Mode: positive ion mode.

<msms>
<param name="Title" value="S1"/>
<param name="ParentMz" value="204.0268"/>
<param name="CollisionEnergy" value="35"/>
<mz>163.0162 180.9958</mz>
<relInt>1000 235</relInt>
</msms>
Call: Likely inorganic or metal-containing ion. This scan alone may not settle the call. (p = 0.78). RT = 3.1 min

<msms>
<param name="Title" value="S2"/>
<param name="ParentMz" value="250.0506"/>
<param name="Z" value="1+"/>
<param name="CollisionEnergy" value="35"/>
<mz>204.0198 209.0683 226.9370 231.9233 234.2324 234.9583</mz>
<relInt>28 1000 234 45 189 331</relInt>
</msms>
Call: Likely inorganic or metal-containing ion. This scan alone may not settle the call. (p = 0.78). RT = 3.1 min

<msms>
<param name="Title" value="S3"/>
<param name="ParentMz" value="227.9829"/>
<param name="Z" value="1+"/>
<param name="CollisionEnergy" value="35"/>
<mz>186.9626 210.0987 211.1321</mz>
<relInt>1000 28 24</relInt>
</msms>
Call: Likely inorganic or metal-containing ion. (p = 0.65). RT = 3.3 min

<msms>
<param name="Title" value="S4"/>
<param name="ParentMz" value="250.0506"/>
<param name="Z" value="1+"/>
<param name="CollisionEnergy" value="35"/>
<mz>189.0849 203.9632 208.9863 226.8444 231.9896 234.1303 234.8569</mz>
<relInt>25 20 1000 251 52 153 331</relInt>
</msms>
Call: Likely inorganic or metal-containing ion. (p = 0.80). RT = 3.3 min

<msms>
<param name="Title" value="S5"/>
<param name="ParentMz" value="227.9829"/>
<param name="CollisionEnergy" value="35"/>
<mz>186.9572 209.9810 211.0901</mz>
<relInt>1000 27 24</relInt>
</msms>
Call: Likely inorganic or metal-containing ion. (p = 0.65). RT = 3.3 min

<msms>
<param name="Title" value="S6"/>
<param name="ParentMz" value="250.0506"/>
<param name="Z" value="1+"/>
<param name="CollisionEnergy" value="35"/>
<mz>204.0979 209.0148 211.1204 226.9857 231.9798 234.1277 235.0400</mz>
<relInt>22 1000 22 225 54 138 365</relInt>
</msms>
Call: Likely inorganic or metal-containing ion. This scan alone may not settle the call. (p = 0.78). RT = 3.3 min

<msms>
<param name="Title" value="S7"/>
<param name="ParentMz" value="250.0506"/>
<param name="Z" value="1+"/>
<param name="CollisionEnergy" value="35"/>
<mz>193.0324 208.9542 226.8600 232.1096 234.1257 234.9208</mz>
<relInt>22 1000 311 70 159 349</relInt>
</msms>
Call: Likely inorganic or metal-containing ion. (p = 0.65). RT = 3.3 min

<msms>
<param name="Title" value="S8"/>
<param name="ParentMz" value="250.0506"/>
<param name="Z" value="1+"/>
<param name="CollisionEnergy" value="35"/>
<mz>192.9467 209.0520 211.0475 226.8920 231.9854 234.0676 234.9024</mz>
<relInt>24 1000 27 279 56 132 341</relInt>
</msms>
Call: Likely inorganic or metal-containing ion. This scan alone may not settle the call. (p = 0.78). RT = 3.4 min

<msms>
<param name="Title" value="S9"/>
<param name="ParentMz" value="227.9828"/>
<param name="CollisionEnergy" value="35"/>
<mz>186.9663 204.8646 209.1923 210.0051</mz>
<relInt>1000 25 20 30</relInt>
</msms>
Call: Likely inorganic or metal-containing ion. (p = 0.65). RT = 3.4 min

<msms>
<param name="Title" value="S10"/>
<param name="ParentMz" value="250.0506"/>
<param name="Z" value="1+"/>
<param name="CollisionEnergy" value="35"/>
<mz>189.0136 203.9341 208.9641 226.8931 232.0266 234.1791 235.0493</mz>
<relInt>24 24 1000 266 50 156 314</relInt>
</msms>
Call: Likely inorganic or metal-containing ion. This scan alone may not settle the call. (p = 0.78). RT = 3.4 min

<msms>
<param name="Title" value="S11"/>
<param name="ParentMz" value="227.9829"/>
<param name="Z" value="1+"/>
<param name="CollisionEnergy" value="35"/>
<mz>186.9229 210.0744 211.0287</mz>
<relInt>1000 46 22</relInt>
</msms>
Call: Likely inorganic or metal-containing ion. (p = 0.65). RT = 3.4 min

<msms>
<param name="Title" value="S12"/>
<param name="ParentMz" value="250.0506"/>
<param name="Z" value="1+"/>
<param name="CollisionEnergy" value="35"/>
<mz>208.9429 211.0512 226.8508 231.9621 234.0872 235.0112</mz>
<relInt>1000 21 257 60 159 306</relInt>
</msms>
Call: Likely inorganic or metal-containing ion. This scan alone may not settle the call. (p = 0.78). RT = 3.6 min

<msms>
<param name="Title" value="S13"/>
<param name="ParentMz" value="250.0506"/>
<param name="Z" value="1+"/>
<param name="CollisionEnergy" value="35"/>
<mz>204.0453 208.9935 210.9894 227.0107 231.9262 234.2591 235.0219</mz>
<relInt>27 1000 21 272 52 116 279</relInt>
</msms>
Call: Likely inorganic or metal-containing ion. This scan alone may not settle the call. (p = 0.78). RT = 3.6 min

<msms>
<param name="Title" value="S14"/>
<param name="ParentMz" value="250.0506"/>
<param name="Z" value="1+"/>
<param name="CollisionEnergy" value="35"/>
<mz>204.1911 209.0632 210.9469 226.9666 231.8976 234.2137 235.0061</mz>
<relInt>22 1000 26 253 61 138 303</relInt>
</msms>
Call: Likely inorganic or metal-containing ion. This scan alone may not settle the call. (p = 0.78). RT = 3.7 min

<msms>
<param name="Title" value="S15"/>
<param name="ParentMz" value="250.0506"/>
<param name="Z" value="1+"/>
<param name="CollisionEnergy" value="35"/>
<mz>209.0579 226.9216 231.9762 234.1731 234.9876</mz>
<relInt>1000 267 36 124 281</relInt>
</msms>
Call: Likely inorganic or metal-containing ion. This scan alone may not settle the call. (p = 0.78). RT = 3.7 min

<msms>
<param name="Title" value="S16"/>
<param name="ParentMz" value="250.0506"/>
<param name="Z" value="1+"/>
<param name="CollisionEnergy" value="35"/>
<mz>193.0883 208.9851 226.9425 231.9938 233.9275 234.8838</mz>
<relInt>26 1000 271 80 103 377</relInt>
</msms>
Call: Likely inorganic or metal-containing ion. (p = 0.65). RT = 3.8 min

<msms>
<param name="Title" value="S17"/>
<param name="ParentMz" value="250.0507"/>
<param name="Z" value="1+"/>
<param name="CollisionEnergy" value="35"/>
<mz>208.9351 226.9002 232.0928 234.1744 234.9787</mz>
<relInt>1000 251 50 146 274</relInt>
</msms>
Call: Likely inorganic or metal-containing ion. (p = 0.65). RT = 3.8 min

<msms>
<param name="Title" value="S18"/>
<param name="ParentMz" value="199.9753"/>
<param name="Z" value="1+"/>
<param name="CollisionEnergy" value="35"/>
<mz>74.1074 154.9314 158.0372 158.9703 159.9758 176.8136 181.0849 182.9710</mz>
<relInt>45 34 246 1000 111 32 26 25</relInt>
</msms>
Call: Likely inorganic or metal-containing ion. (p = 0.65) The spectrum may be mixed. RT = 3.8 min

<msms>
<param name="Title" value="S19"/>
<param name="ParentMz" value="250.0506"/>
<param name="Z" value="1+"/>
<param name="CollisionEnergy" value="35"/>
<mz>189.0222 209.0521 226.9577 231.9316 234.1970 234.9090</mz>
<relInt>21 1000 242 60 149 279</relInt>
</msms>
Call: Likely inorganic or metal-containing ion. This scan alone may not settle the call. (p = 0.78). RT = 3.9 min

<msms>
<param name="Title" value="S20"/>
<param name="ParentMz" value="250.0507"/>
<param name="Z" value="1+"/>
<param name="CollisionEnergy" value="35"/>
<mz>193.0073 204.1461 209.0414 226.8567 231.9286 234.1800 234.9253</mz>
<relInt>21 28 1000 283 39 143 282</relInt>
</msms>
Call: Likely inorganic or metal-containing ion. This scan alone may not settle the call. (p = 0.78). RT = 3.9 min

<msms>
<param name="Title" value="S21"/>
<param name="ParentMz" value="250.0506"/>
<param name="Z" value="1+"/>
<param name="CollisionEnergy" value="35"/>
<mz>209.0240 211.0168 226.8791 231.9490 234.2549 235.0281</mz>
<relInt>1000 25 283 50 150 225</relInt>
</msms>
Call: Likely inorganic or metal-containing ion. This scan alone may not settle the call. (p = 0.78). RT = 3.9 min

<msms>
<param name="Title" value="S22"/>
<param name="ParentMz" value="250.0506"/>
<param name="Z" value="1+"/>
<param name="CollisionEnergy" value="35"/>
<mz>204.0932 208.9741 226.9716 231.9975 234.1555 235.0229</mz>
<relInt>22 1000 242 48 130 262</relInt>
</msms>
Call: Likely inorganic or metal-containing ion. This scan alone may not settle the call. (p = 0.78). RT = 4.0 min

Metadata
Listed for the study as a whole: Physcomitrium patens, blank sample
MS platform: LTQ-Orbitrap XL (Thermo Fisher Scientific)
Run details: treatment: 34S treatment; strain: Gransden; tissue: gametophore
Project: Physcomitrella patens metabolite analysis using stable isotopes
